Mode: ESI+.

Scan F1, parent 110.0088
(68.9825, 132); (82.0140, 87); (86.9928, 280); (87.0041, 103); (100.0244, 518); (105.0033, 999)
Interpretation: Probably not a sample metabolite as such: magnesium adduct ion, MgC3H4NO2+. Confidence 0.97. RT = 0.2 min

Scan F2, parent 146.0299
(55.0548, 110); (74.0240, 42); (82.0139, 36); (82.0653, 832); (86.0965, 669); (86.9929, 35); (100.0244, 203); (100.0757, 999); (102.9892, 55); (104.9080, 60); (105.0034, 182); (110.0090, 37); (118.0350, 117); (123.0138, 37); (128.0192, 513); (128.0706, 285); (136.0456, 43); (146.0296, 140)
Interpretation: Probably not a sample metabolite as such: magnesium adduct ion, MgC3H8NO4+. This scan alone may not settle the call. Confidence 0.94. RT = 0.3 min

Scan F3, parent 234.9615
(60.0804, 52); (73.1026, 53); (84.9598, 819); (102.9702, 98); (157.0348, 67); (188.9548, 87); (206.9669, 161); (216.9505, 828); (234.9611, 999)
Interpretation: Reads as inorganic or metal-containing ion. Confidence 0.80. RT = 0.3 min

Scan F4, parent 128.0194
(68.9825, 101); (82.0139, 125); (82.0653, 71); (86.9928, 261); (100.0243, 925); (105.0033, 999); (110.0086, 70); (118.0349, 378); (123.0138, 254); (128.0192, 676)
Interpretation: Probably not a sample metabolite as such: magnesium adduct ion, MgC3H6NO3+. Confidence 0.73. RT = 0.3 min

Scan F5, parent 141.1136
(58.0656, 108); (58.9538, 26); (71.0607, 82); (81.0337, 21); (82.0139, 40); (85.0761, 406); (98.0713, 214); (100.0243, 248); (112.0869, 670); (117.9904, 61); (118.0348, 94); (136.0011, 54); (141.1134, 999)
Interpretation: [M+H]+ of C6H12N4; best candidate, uncertain: Methenamine, C1N2CN3CN1CN(C2)C3. Confidence 0.59. RT = 0.3 min.
Peak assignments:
141.1134 = C6H13N4+ precursor
112.0869 = C5H10N3+ (CH3N lost)
98.0713 = C4H8N3+ (C2H5N lost)
85.0761 = C4H9N2+ (C2H4N2 lost)
71.0607 = C3H7N2+ (C3H6N2 lost)
58.0656 = C3H8N+ (C3H5N3 lost)
Possible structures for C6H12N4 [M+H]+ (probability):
0.59 Methenamine, C1N2CN3CN1CN(C2)C3
0.19 1,3,5,7-tetrazatricyclo[5.1.1.13,5]decane, C1N2CN1CN1CN(C1)C2
0.22 not listed

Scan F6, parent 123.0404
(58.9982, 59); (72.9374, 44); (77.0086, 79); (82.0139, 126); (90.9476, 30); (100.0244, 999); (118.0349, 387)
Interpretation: Probably not a sample metabolite as such: magnesium adduct ion, MgC4H7N2O+. Confidence 0.92. RT = 0.3 min

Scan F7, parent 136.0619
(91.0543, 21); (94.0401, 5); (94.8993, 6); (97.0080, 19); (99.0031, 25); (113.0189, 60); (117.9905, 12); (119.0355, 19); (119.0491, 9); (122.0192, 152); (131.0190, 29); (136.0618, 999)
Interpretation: The ion is C5H6N5+. RT = 0.3 min

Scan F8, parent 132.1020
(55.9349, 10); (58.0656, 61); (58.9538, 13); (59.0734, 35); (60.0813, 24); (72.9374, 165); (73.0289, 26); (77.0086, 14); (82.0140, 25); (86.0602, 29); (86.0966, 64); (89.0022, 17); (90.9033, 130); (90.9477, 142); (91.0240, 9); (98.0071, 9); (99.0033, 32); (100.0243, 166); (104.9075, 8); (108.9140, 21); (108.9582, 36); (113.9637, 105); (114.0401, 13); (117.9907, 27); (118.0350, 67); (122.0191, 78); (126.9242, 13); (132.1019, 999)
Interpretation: The ion is C6H14NO2+. This scan alone may not settle the call. RT = 0.3 min

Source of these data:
Source given for the study: environmental samples
Acquired on: Q Exactive
Study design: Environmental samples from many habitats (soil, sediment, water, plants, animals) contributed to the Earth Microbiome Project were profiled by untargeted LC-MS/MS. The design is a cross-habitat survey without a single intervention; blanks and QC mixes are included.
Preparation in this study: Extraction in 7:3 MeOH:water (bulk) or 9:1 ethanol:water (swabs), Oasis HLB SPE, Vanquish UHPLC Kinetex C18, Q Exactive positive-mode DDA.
Material: soil
Method: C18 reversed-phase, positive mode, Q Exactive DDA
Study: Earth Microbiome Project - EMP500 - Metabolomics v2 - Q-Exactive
